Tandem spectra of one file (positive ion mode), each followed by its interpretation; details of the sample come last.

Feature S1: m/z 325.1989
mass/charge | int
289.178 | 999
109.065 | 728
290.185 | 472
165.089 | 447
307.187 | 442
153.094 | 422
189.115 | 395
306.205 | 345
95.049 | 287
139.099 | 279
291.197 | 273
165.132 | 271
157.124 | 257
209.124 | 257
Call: Ion formula probably C18H29O5+. A better scan would help confirm this. Much of the strong signal is not assigned to this ion. Elutes at 4.6 min.

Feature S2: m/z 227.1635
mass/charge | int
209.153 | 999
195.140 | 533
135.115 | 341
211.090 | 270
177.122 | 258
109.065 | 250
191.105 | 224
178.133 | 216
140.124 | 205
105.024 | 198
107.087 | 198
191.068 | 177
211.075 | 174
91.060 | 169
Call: Mass differences fit H2O to 209.153, CH4O to 195.140. Candidate ion formulas, none certain: C13H23O3+ (score 0.91, explains 42%). Assuming C13H23O3+: peaks explained: 209.153 C13H21O2+, 195.140 C12H19O2+, 135.115 C10H15+, 109.065 C7H9O+, 107.087 C8H11+. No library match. Elutes at 4.7 min.

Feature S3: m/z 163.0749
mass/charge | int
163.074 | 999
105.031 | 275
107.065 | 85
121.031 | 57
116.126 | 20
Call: Ion formula probably C10H11O2+. May be an in-source fragment. Elutes at 4.7 min.

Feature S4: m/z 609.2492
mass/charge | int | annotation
609.255 | 999 | precursor
337.104 | 165 | 
549.231 | 151 | C26H38NaO11+ loss of C2H4O2
227.140 | 90 | C14H20NaO+
489.206 | 83 | C24H34NaO9+
335.221 | 69 | 
429.188 | 62 | C22H30NaO7+
550.235 | 58 | 
309.156 | 55 | C13H25O8+
261.109 | 53 | C13H18NaO4+
353.097 | 50 | 
607.315 | 46 | 
338.122 | 43 | 
606.390 | 43 | 
Call: Ion formula probably C28H42NaO13+. Elutes at 4.7 min.
Possible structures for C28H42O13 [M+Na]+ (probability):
- 0.10 Taxumairol O, CC(=O)OC1CC2(O)C(O)C3C(O)(CO)C(O)CC(OC(C)=O)C3(C)C(OC(C)=O)C(OC(C)=O)C(=C1C)C2(C)C
- 0.90 something else

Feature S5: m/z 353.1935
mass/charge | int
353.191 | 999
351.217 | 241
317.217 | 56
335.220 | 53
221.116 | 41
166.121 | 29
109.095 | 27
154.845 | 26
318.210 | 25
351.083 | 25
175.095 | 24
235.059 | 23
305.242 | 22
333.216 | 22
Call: Ion formula C17H30NaO6+; adduct and structure open. Another ion of the same compound would help confirm this. Elutes at 4.7 min.

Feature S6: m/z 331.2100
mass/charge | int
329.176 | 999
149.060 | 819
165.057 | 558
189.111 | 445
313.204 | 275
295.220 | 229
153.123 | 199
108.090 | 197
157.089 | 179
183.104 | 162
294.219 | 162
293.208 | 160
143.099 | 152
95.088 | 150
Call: Ion formula C17H31O6+; adduct and structure open. A better scan would help confirm this. Much of the strong signal is not assigned to this ion. Elutes at 4.8 min.

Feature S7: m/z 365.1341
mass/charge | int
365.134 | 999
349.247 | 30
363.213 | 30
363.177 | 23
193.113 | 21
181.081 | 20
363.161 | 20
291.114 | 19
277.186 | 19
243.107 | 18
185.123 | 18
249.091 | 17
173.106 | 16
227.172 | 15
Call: Ion formula probably C20H22NaO5+. Another ion of the same compound would help confirm this. Elutes at 4.8 min.

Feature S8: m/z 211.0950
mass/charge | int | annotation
149.059 | 999 | C9H9O2+ loss of C2H6O2
105.034 | 290 | C7H5O+ benzoyl
150.065 | 115 | 
149.020 | 69 | 
97.101 | 52 | C7H13+
99.029 | 46 | 
105.004 | 46 | 
133.108 | 32 | 
205.124 | 31 | 
149.985 | 28 | 
195.123 | 25 | 
106.043 | 21 | 
Call: Likely 2-(2-Hydroxyethoxy)ethyl benzoate, O=C(OCCOCCO)c1ccccc1 (C11H14O4, [M+H]+). Class: Benzene and substituted derivatives. A better scan would help confirm this. Elutes at 4.8 min.
Possible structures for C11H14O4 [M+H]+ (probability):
- 0.77 2-(2-Hydroxyethoxy)ethyl benzoate, O=C(OCCOCCO)c1ccccc1
- 0.23 something else

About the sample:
Sample origin: Homo sapiens
Acquired on: maXis
Study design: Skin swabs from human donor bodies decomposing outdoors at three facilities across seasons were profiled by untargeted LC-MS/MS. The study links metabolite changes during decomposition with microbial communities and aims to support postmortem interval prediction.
Clinical group: deceased
Method: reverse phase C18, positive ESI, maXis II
Material: skin swab
Treatment: decomposition of donor body outdoors
Extract: 80% methanol
Dataset: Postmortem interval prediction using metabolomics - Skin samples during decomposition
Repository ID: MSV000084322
